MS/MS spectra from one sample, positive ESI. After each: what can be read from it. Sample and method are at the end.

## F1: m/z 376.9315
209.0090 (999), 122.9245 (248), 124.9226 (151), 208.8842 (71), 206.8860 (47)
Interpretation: Ranked ion formulas (unconfirmed): C12H7BrFO8+ 0.19. It comes off at 0.9 min.

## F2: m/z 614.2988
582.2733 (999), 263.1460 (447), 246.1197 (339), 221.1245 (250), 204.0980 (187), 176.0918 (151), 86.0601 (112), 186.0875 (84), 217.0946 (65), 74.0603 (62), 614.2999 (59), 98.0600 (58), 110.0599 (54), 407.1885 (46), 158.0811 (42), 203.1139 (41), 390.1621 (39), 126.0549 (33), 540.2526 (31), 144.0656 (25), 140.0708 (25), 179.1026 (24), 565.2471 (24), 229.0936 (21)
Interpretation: Precursor loses CH4O to 582.2733. By mass alone: 110.0599 C6H8NO+, 98.0600 C5H8NO+, 86.0601 C4H8NO+, 74.0603 C3H8NO+. It comes off at 0.9 min.

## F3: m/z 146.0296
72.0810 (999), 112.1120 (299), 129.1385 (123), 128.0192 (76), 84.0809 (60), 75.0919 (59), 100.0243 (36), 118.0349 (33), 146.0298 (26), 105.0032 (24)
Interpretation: No annotation. It comes off at 0.8 min.

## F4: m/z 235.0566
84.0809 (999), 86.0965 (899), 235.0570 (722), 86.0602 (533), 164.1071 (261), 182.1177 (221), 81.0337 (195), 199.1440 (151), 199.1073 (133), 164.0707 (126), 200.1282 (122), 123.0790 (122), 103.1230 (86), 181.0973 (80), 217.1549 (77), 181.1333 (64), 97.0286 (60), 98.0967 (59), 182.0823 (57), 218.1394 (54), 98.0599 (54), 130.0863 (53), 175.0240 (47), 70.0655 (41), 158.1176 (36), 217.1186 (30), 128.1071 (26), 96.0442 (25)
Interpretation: Ranked ion formulas (unconfirmed): C8H15N2O2S2+ 0.16. By mass alone: 97.0286 C5H5O2+, 81.0337 C5H5O+. It comes off at 1.0 min.

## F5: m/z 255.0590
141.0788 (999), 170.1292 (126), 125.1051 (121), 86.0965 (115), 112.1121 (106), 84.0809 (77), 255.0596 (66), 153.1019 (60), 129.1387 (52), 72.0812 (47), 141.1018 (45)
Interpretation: Unassigned. It comes off at 0.9 min.

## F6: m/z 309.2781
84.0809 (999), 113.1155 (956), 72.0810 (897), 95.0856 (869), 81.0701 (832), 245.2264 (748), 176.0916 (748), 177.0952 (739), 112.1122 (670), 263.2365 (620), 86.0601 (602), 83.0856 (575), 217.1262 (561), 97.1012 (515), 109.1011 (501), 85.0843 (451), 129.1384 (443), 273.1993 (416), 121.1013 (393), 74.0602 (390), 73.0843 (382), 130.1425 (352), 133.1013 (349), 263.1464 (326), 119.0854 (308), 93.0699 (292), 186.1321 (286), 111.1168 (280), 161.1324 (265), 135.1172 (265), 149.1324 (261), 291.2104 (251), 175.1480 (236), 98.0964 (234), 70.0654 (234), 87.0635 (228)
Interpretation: Precursor loses C2H6O to 263.2365. By mass alone: 149.1324 C11H17+, 135.1172 C10H15+, 121.1013 C9H13+, 111.1168 C8H15+, 109.1011 C8H13+, 98.0964 C6H12N+, 97.1012 C7H13+, 95.0856 C7H11+, 93.0699 C7H9+, 86.0601 C4H8NO+, 84.0809 C5H10N+, 83.0856 C6H11+, 81.0701 C6H9+, 74.0602 C3H8NO+, 72.0810 C4H10N+, 70.0654 C4H8N+. Often a marker: 84.0809 (lysine or pipecolate immonium), 70.0654 (proline immonium); isomers are possible. It comes off at 0.8 min.

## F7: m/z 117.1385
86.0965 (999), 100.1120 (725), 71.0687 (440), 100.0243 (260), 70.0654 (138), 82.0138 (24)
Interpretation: Ion formula probably C6H17N2+. This spectrum alone may not be enough to confirm it. It comes off at 0.9 min.
Assigned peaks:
86.0965 C5H12N+
100.1120 C6H14N+
Chance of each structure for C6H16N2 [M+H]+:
Tetramethylethylenediamine, CN(C)CCN(C)C 0.18
N,N'-Diethylethylenediamine, CCNCCNCC 0.03
none of these 0.79

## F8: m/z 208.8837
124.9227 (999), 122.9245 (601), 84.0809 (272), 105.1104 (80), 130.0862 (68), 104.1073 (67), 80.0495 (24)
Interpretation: Unknown. It comes off at 1.0 min.

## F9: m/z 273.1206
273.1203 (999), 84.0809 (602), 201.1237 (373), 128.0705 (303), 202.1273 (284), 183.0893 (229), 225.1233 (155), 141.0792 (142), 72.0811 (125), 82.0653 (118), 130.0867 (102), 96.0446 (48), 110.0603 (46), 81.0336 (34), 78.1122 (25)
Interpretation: Ion formula probably C10H22KN2O4+. This ion alone may not settle the call. It comes off at 0.9 min.
Assigned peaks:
72.0811 C4H10N+
81.0336 C5H5O+
82.0653 C5H8N+
84.0809 C5H10N+
96.0446 C5H6NO+
110.0603 C6H8NO+
128.0705 C6H10NO2+
130.0867 C6H12NO2+
141.0792 C5H14KN2+
183.0893 C7H16KN2O+
201.1237 C9H17N2O3+
273.1203 C10H22KN2O4+ (precursor)

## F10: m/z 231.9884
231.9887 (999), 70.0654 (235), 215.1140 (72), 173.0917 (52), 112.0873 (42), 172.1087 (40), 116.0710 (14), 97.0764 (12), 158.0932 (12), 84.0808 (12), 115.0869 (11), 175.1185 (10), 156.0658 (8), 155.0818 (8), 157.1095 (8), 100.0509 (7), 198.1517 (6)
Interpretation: No annotation. It comes off at 0.9 min.

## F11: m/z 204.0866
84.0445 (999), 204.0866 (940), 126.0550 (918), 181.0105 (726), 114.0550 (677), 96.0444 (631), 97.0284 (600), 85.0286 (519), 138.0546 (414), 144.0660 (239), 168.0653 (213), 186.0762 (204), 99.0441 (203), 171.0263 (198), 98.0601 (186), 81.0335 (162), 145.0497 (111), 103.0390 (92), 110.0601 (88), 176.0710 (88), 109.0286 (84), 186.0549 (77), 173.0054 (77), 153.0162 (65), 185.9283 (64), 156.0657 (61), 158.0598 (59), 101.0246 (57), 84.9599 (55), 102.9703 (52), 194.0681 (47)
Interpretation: [M+H-H2O]+ of C8H15NO6; probably N-acetylglucosamine, CC(=O)NC1C(O)OC(CO)C(O)C1O or a near isomer. Likely class: Organooxygen compounds. It comes off at 0.7 min.
Assigned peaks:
81.0335 C5H5O+
84.0445 C4H6NO+
85.0286 C4H5O2+
96.0444 C5H6NO+
97.0284 C5H5O2+
98.0601 C5H8NO+
99.0441 C5H7O2+
103.0390 C4H7O3+
109.0286 C6H5O2+
110.0601 C6H8NO+
114.0550 C5H8NO2+
126.0550 C6H8NO2+
138.0546 C7H8NO2+
144.0660 C6H10NO3+
145.0497 C6H9O4+
156.0657 C7H10NO3+
168.0653 C8H10NO3+
186.0762 C8H12NO4+
204.0866 C8H14NO5+ (precursor)
Chance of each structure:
N-acetylglucosamine, CC(=O)NC1C(O)OC(CO)C(O)C1O as [M+H-H2O]+ 0.38
N-Acetyl-D-Mannosamine, CC(=O)NC(C=O)C(O)C(O)C(O)CO as [M+H-H2O]+ 0.08
CC1=NC2C(O1)OC(CO)C(O)C2O as [M+H]+ 0.05
CC(=O)NC1C(O)C(O)OC(CO)C1O as [M+H-H2O]+ 0.03
none of these 0.46

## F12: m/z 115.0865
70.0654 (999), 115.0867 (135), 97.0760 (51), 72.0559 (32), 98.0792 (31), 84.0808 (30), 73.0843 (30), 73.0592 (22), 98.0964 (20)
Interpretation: Likely formula C5H10N2O ([M+H]+, ion C5H11N2O+). Likely class: Carboxylic acids and derivatives. It comes off at 0.9 min.
Assigned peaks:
70.0654 C4H8N+
97.0760 C5H9N2+
115.0867 C5H11N2O+ (precursor)
Chance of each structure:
3-aminopiperidin-2-one, NC1CCCNC1=O as [M+H]+ 0.46
Ornithine, NCCCC(N)C(=O)O as [M+H-H2O]+ 0.18
none of these 0.36

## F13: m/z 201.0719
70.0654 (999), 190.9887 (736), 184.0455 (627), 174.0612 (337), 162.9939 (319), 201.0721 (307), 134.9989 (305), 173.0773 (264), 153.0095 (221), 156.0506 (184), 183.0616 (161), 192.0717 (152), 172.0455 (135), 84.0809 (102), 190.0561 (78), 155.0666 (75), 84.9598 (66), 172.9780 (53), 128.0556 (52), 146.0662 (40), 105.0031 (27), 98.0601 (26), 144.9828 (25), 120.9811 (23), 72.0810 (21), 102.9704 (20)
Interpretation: Precursor loses NH3 to 184.0455, HCN to 174.0612, CO to 173.0773, CH3NO to 156.0506. It comes off at 0.9 min.

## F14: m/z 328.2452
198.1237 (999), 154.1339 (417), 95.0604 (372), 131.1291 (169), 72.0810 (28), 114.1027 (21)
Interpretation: By mass alone: 131.1291 C5H15N4+, 95.0604 C5H7N2+. It comes off at 0.9 min.

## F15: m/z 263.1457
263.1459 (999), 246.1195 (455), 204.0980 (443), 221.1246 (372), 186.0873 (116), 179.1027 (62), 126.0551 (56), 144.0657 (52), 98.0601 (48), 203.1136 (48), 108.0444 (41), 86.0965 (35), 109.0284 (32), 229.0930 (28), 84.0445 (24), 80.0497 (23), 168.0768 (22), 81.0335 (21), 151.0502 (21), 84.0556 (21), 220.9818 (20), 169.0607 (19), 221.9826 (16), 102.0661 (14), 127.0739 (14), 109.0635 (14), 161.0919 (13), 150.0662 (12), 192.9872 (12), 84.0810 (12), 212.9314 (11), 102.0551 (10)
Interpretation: [M+H]+ of C8H18N6O4; best candidate, uncertain: Streptidine, NC(N)=NC1C(O)C(O)C(O)C(N=C(N)N)C1O. Likely class: Organooxygen compounds. It comes off at 0.8 min.
Assigned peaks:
80.0497 C5H6N+
84.0445 C4H6NO+
84.0556 C3H6N3+
86.0965 C5H12N+
98.0601 C5H8NO+
168.0768 C7H10N3O2+
179.1027 C6H15N2O4+
186.0873 C7H12N3O3+
203.1136 C7H15N4O3+
204.0980 C7H14N3O4+
221.1246 C7H17N4O4+
246.1195 C8H16N5O4+
263.1459 C8H19N6O4+ (precursor)
Chance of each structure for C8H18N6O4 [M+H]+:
Streptidine, NC(N)=NC1C(O)C(O)C(O)C(N=C(N)N)C1O 0.53
NN=CNC1C(O)C(O)C(O)C(N=C(N)N)C1O 0.05
none of these 0.42

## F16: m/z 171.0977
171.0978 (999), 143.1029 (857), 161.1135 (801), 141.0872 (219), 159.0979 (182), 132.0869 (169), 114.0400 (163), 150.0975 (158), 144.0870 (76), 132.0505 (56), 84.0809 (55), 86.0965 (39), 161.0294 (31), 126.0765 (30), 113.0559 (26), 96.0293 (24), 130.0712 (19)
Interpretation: Probably not a sample metabolite as such: magnesium adduct ion, MgC6H15N2O2+. It comes off at 0.8 min.

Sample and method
Sample origin: Penicillium
Mass spectrometer: Q Exactive
This injection: method: Scherzo column, positive ESI, Q Exactive; material: fungal Mycelia; extract: methanol-water (1:1); time: 1 month
Title: Tomato Endophyte Positive Mode
Tags: Tomato, Endophyte
MassIVE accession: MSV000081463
